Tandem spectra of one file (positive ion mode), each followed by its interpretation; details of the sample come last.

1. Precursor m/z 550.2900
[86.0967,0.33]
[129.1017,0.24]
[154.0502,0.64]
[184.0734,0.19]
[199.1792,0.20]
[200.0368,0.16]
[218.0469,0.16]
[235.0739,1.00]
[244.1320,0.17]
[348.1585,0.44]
By mass alone: 154.0502 C7H8NO3+, 86.0967 C5H12N+. No confident formula. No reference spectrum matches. RT = 219 s

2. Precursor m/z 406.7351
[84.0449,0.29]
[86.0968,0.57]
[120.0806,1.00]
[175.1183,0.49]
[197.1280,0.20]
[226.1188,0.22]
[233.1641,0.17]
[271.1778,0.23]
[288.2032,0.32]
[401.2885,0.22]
By mass alone: 120.0806 C8H10N+, 86.0968 C5H12N+, 84.0449 C4H6NO+. Possible markers: 120.0806 (phenylalanine immonium), 84.0449 (glutamate or glutamine fragment). No confident formula. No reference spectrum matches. RT = 220 s

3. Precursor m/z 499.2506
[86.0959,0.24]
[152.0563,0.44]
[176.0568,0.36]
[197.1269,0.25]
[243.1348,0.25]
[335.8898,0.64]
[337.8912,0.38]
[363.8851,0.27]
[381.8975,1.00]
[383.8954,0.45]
No confident formula. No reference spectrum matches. RT = 214 s

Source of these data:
Organism: Asparagopsis taxiformis
Instrument: maXis
Preparation in this study: 50% methanol/water extracts of dried seaweed; LC-MS/MS on a Bruker maXis qTOF.
Extract: 50% methanol/water
Material: seaweed thallus
Data set: Macroalgae samples from Kona, HI
Keywords: seaweed, macroalgae
